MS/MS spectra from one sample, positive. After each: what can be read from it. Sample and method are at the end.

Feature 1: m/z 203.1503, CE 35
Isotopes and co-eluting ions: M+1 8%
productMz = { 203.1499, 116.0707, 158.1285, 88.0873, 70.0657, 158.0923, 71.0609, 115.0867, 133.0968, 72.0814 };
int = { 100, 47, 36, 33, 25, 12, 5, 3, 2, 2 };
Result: [M+H]+ of C8H18N4O2; best candidate, uncertain: Symmetric dimethylarginine, CN=C(NC)NCCCC(N)C(=O)O. Class: Carboxylic acids and derivatives. RT 9.9 min.
Structure candidates for C8H18N4O2 [M+H]+, most likely first: Symmetric dimethylarginine, CN=C(NC)NCCCC(N)C(=O)O: 53% | N,N-dimethylarginine, [H]N=C(NCCCC(N)C(=O)O)N(C)C: 12% | none of these: 35%
Peak assignments: 70.0657 = C4H8N+ | 71.0609 = C3H7N2+ | 72.0814 = C4H10N+ | 88.0873 = C3H10N3+ | 115.0867 = C5H11N2O+ | 116.0707 = C5H10NO2+ | 133.0968 = C5H13N2O2+ | 158.0923 = C6H12N3O2+ | 158.1285 = C7H16N3O+ | 203.1499 = C8H19N4O2+ (precursor)

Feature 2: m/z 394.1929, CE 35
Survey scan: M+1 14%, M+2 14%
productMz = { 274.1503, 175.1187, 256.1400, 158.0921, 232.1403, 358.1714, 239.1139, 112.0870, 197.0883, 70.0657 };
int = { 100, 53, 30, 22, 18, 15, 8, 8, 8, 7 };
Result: Losses from the precursor: 2 H2O to 358.1714, C6H10O5 to 232.1403. Fragments with one fitting formula: 70.0657 C4H8N+. RT 9.7 min.

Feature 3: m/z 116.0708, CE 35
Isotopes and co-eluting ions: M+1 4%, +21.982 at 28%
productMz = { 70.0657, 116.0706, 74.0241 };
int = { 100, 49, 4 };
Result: Likely Proline, O=C(O)C1CCCN1 (C5H9NO2, [M+H]+). Class: Carboxylic acids and derivatives. RT 9.5 min.
Structure candidates for C5H9NO2 [M+H]+, most likely first: Proline, O=C(O)C1CCCN1: 78% | none of these: 22%
Peak assignments: 70.0657 = C4H8N+ pyrrolinium (proline/pyrrolidine immonium) | 74.0241 = C2H4NO2+ | 116.0706 = C5H10NO2+ (precursor)

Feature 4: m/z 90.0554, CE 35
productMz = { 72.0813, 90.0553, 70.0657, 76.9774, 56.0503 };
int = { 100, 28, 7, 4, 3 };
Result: Composition C3H8NO2+; not identified further. RT 9.3 min.

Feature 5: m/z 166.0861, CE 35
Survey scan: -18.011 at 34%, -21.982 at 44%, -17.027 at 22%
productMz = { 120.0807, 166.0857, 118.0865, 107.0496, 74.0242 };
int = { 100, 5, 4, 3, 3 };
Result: Likely Phenylalanine, NC(Cc1ccccc1)C(=O)O or a close isomer (C9H11NO2, [M+H]+). Class: Carboxylic acids and derivatives. RT 10.1 min.
Structure candidates for C9H11NO2 [M+H]+, most likely first: Phenylalanine, NC(Cc1ccccc1)C(=O)O: 46% | none of these: 54%
Peak assignments: 120.0807 = C8H10N+ | 166.0857 = C9H12NO2+ (precursor)

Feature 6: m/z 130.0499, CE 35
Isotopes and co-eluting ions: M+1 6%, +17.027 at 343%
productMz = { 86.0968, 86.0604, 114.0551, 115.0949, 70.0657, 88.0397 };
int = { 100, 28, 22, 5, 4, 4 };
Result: Best ion formula, uncertain: C5H8NO3+. Some main peaks are unassigned, so the spectrum may be mixed. RT 10.7 min.

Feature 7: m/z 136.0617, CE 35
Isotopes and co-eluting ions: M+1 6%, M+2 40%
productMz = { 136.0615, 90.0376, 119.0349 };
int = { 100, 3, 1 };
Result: Best ion formula, uncertain: C5H6N5+. RT 9.7 min.

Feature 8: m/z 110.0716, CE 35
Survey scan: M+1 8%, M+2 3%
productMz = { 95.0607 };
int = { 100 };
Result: Composition C5H8N3+; not identified further. A better scan would help confirm this. RT 10.3 min.

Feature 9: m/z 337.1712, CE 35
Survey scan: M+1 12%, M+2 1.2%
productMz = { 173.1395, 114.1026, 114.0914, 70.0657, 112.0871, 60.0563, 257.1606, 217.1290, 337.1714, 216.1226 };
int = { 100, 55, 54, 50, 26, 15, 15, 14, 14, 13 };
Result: Best ion formula, uncertain: C12H25N4O7+. RT 9.6 min.
Peak assignments: 70.0657 = C4H8N+ | 112.0871 = C5H10N3+ | 114.0914 = C6H12NO+ | 114.1026 = C5H12N3+ | 173.1395 = C7H17N4O+ | 216.1226 = C10H18NO4+ | 217.1290 = C8H17N4O3+ | 257.1606 = C11H21N4O3+ | 337.1714 = C12H25N4O7+ (precursor)

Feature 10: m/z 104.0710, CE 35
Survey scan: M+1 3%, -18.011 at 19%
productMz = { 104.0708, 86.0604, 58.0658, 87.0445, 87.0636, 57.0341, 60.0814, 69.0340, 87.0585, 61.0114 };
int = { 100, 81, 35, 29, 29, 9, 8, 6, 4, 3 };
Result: [M+H]+ of C4H9NO2; a weak lead is 3-aminoisobutanoic acid, CC(CN)C(=O)O or something close to it. RT 10.0 min.
Structure candidates for C4H9NO2 [M+H]+, most likely first: 3-aminoisobutanoic acid, CC(CN)C(=O)O: 38% | none of these: 62%
Peak assignments: 57.0341 = C3H5O+ | 58.0658 = C3H8N+ | 60.0814 = C3H10N+ | 69.0340 = C4H5O+ | 86.0604 = C4H8NO+ | 87.0445 = C4H7O2+ | 104.0708 = C4H10NO2+ (precursor)

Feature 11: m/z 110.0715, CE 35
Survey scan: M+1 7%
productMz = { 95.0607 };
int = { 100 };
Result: Best ion formula, uncertain: C5H8N3+. Possibly formed in the source. RT 9.6 min.

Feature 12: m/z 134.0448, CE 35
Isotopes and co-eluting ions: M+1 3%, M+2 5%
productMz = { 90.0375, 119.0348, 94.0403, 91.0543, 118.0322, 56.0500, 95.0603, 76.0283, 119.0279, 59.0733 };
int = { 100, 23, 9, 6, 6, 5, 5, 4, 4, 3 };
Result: Best ion formula, uncertain: C4H8NO4+. Some main peaks are unassigned, so the spectrum may be mixed. RT 10.0 min.

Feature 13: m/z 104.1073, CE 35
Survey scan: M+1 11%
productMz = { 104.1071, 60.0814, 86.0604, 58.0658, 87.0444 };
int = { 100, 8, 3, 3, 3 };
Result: Best ion formula, uncertain: C5H14NO+. Possibly formed in the source. RT 9.3 min.
Peak assignments: 58.0658 = C3H8N+ | 60.0814 = C3H10N+ | 104.1071 = C5H14NO+ (precursor)

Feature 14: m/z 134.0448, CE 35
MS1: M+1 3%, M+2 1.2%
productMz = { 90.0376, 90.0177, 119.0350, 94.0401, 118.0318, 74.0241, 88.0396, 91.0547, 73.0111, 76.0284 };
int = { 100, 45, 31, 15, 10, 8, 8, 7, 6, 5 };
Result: Composition C4H8NO4+; not identified further. Some main peaks are unassigned, so the spectrum may be mixed. RT 9.3 min.

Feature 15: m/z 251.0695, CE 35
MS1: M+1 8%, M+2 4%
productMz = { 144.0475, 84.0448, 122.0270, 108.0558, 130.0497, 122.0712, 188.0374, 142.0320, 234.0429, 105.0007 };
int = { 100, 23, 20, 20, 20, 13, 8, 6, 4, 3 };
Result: Losses from the precursor: C5H7NO3 to 122.0270. Tentative formulas, best first: C8H15N2O5S+, score 0.80. Top candidate: [M+H]+ of C8H14N2O5S. Assuming C8H15N2O5S+: peaks explained: 234.0429 C8H12NO5S+, 188.0374 C7H10NO3S+, 144.0475 C6H10NOS+, 142.0320 C6H8NOS+, 130.0497 C5H8NO3+, 122.0270 C3H8NO2S+, 84.0448 C4H6NO+. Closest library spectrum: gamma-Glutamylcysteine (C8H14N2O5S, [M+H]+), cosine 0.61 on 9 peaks; too weak to name it. RT 9.7 min.

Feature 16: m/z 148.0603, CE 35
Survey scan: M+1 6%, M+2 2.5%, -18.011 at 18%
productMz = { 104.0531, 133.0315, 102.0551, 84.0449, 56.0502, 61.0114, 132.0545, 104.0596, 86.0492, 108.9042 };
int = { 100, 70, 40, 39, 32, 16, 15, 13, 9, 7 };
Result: Likely glutamic acid, NC(CCC(=O)O)C(=O)O (C5H9NO4, [M+H]+). Some main peaks are unassigned, so the spectrum may be mixed. RT 9.8 min.

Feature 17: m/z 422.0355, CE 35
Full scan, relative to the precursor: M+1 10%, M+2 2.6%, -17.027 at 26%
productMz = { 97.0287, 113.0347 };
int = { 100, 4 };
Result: Likely Uridine 5'-diphosphate, O=c1ccn(C2OC(COP(=O)(O)OP(=O)(O)O)C(O)C2O)c(=O)[nH]1 (C9H14N2O12P2, [M+NH4]+). Class: Pyrimidine nucleotides. RT 9.9 min.
Structure candidates for C9H14N2O12P2 [M+NH4]+, most likely first: Uridine 5'-diphosphate, O=c1ccn(C2OC(COP(=O)(O)OP(=O)(O)O)C(O)C2O)c(=O)[nH]1: 88% | none of these: 12%
Peak assignments: 97.0287 = C5H5O2+

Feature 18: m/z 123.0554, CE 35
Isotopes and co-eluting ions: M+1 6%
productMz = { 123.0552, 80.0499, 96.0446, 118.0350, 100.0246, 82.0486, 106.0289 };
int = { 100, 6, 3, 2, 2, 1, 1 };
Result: [M+H]+ of C6H6N2O; a weak lead is Nicotinamide, NC(=O)c1cccnc1 or something close to it. Class: Pyridines and derivatives. RT 10.4 min.
Structure candidates for C6H6N2O [M+H]+, most likely first: Nicotinamide, NC(=O)c1cccnc1: 45% | Isonicotinamide, NC(=O)c1ccncc1: 4% | none of these: 51%
Peak assignments: 80.0499 = C5H6N+ | 96.0446 = C5H6NO+ | 106.0289 = C6H4NO+ | 123.0552 = C6H7N2O+ (precursor)

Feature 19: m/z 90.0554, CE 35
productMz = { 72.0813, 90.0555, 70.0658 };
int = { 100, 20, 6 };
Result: Composition C3H8NO2+; not identified further. Some main peaks are unassigned, so the spectrum may be mixed. RT 10.0 min.

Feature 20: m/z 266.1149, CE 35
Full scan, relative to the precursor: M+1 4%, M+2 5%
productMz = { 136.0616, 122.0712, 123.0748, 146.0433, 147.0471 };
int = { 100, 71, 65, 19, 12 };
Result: Best ion formula, uncertain: C12H17N4OS+. The selected precursor is its M+1 isotope peak. RT 10.3 min.

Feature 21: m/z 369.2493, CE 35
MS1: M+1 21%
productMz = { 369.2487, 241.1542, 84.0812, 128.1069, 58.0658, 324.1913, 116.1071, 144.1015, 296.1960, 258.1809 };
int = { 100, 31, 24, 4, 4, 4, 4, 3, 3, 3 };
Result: Best ion formula, uncertain: C18H33N4O4+. RT 10.6 min.
Peak assignments: 58.0658 = C3H8N+ | 84.0812 = C5H10N+ | 116.1071 = C6H14NO+ | 128.1069 = C7H14NO+ | 144.1015 = C7H14NO2+ | 241.1542 = C12H21N2O3+ | 258.1809 = C12H24N3O3+ | 296.1960 = C15H26N3O3+ | 324.1913 = C16H26N3O4+ | 369.2487 = C18H33N4O4+ (precursor)

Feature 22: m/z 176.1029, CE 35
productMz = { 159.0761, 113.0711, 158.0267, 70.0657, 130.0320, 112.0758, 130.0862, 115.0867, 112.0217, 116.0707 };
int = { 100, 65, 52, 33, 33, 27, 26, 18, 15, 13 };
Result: [M+H]+ of C6H13N3O3; best candidate, uncertain: Citrulline, NC(=O)NCCCC(N)C(=O)O. Class: Carboxylic acids and derivatives. The spectrum may be mixed. RT 9.9 min.
Structure candidates for C6H13N3O3 [M+H]+, most likely first: Citrulline, NC(=O)NCCCC(N)C(=O)O: 58% | 2,6,6-triamino-5-oxohexanoic acid, NC(N)C(=O)CCC(N)C(=O)O: 4% | none of these: 38%
Peak assignments: 70.0657 = C4H8N+ | 113.0711 = C5H9N2O+ | 115.0867 = C5H11N2O+ | 116.0707 = C5H10NO2+ | 159.0761 = C6H11N2O3+

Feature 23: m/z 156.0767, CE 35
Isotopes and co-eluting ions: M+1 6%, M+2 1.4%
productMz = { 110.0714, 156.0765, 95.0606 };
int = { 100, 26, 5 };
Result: Likely histidine, NC(Cc1c[nH]cn1)C(=O)O or a close isomer (C6H9N3O2, [M+H]+). Class: Carboxylic acids and derivatives. RT 9.9 min.
Structure candidates for C6H9N3O2 [M+H]+, most likely first: histidine, NC(Cc1c[nH]cn1)C(=O)O: 45% | none of these: 55%
Peak assignments: 95.0606 = C5H7N2+ | 110.0714 = C5H8N3+ | 156.0765 = C6H10N3O2+ (precursor)

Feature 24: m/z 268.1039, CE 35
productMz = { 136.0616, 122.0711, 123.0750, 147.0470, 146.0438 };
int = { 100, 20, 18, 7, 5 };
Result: [M+H]+ of C10H13N5O4; a weak lead is Adenosine, Nc1ncnc2c1ncn2C1OC(CO)C(O)C1O or something close to it. RT 10.7 min.
Structure candidates for C10H13N5O4 [M+H]+, most likely first: Adenosine, Nc1ncnc2c1ncn2C1OC(CO)C(O)C1O: 19% | none of these: 81%
Peak assignments: 122.0711 = C6H8N3+ | 136.0616 = C5H6N5+ | 146.0438 = C5H8NO4+

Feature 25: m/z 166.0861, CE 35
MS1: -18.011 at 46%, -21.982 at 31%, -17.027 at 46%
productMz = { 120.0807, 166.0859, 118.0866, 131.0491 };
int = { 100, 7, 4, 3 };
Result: Likely Phenylalanine, NC(Cc1ccccc1)C(=O)O or a close isomer (C9H11NO2, [M+H]+). Class: Carboxylic acids and derivatives. RT 9.3 min.
Structure candidates for C9H11NO2 [M+H]+, most likely first: Phenylalanine, NC(Cc1ccccc1)C(=O)O: 46% | none of these: 54%
Peak assignments: 120.0807 = C8H10N+ | 166.0859 = C9H12NO2+ (precursor)

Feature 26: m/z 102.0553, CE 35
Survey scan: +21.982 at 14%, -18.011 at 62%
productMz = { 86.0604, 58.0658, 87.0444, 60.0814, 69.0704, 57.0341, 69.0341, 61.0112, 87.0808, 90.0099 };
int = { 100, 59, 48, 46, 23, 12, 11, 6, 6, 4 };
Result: Composition C4H8NO2+; not identified further. RT 9.5 min.

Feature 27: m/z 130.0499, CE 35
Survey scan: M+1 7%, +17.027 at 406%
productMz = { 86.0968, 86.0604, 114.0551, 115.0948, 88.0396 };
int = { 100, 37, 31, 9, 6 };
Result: Best ion formula, uncertain: C5H8NO3+. Some main peaks are unassigned, so the spectrum may be mixed. RT 10.0 min.

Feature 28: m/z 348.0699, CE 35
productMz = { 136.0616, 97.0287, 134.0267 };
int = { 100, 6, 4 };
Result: Likely adenosine 5'-monophosphate, Nc1ncnc2c1ncn2C1OC(COP(=O)(O)O)C(O)C1O or a close isomer (C10H14N5O7P, [M+H]+). Class: Purine nucleotides. RT 9.4 min.
Structure candidates for C10H14N5O7P [M+H]+, most likely first: adenosine 5'-monophosphate, Nc1ncnc2c1ncn2C1OC(COP(=O)(O)O)C(O)C1O: 39% | 2'-Adenylic acid, Nc1ncnc2c1ncn2C1OC(CO)C(O)C1OP(=O)(O)O: 4% | none of these: 57%
Peak assignments: 97.0287 = C5H5O2+

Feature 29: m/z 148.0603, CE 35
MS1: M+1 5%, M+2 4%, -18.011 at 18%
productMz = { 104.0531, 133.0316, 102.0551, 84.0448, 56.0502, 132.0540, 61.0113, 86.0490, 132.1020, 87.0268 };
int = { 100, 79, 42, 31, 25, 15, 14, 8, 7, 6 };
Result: C5H10NO4+; most likely C5H9NO4 as [M+H]+. No structure assigned. Some main peaks are unassigned, so the spectrum may be mixed. RT 10.6 min.

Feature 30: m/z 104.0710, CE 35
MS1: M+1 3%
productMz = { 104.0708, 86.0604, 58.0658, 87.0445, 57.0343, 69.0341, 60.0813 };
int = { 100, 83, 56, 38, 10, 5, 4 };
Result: [M+H]+ of C4H9NO2; a weak lead is 3-aminoisobutanoic acid, CC(CN)C(=O)O or something close to it. RT 10.7 min.
Structure candidates for C4H9NO2 [M+H]+, most likely first: 3-aminoisobutanoic acid, CC(CN)C(=O)O: 39% | none of these: 61%
Peak assignments: 57.0343 = C3H5O+ | 58.0658 = C3H8N+ | 60.0813 = C3H10N+ | 69.0341 = C4H5O+ | 86.0604 = C4H8NO+ | 87.0445 = C4H7O2+ | 104.0708 = C4H10NO2+ (precursor)

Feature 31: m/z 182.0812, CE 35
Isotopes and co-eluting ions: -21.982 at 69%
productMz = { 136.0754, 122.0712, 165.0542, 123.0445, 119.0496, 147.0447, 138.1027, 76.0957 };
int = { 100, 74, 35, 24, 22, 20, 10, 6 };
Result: Likely Tyrosine, NC(Cc1ccc(O)cc1)C(=O)O (C9H11NO3, [M+H]+). Class: Carboxylic acids and derivatives. RT 9.8 min.
Structure candidates for C9H11NO3 [M+H]+, most likely first: Tyrosine, NC(Cc1ccc(O)cc1)C(=O)O: 90% | none of these: 10%
Peak assignments: 119.0496 = C8H7O+ | 123.0445 = C7H7O2+ | 136.0754 = C8H10NO+ tyrosine immonium | 147.0447 = C9H7O2+ | 165.0542 = C9H9O3+

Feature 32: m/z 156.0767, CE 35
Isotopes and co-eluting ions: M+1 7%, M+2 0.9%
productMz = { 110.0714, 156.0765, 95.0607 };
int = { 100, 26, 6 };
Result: Likely histidine, NC(Cc1c[nH]cn1)C(=O)O or a close isomer (C6H9N3O2, [M+H]+). Class: Carboxylic acids and derivatives. RT 10.6 min.
Structure candidates for C6H9N3O2 [M+H]+, most likely first: histidine, NC(Cc1c[nH]cn1)C(=O)O: 45% | none of these: 55%
Peak assignments: 95.0607 = C5H7N2+ | 110.0714 = C5H8N3+ | 156.0765 = C6H10N3O2+ (precursor)

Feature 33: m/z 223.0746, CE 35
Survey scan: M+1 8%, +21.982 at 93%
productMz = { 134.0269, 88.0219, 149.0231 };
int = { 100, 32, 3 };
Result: Likely Cystathionine, NC(CCSCC(N)C(=O)O)C(=O)O (C7H14N2O4S, [M+H]+). Class: Carboxylic acids and derivatives. RT 9.9 min.
Structure candidates for C7H14N2O4S [M+H]+, most likely first: Cystathionine, NC(CCSCC(N)C(=O)O)C(=O)O: 89% | none of these: 11%
Peak assignments: 88.0219 = C3H6NS+ | 134.0269 = C4H8NO2S+

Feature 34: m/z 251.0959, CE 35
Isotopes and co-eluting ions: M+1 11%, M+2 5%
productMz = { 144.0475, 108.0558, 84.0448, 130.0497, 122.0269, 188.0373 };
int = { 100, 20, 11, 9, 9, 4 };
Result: Best ion formula, uncertain: C11H15N4OS+. RT 10.0 min.
Structure candidates for C11H15N4OS [M]+, most likely first: Cc1c(CCO)sc[n+]1Cc1cncnc1N: 29% | none of these: 71%
Peak assignments: 84.0448 = C4H6NO+ | 108.0558 = C5H6N3+ | 144.0475 = C6H10NOS+

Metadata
Source: Saccharomyces cerevisiae
Instrument: Thermo Q Exactive Orbitrap
Sample metadata: extract: 80% methanol; genotype: wild type; material: yeast cells; medium: yeast Synthetic Complete Medium
Study: A pathogenic role for histone H3 copper reductase activity in a yeast model of Friedreich’s Ataxia
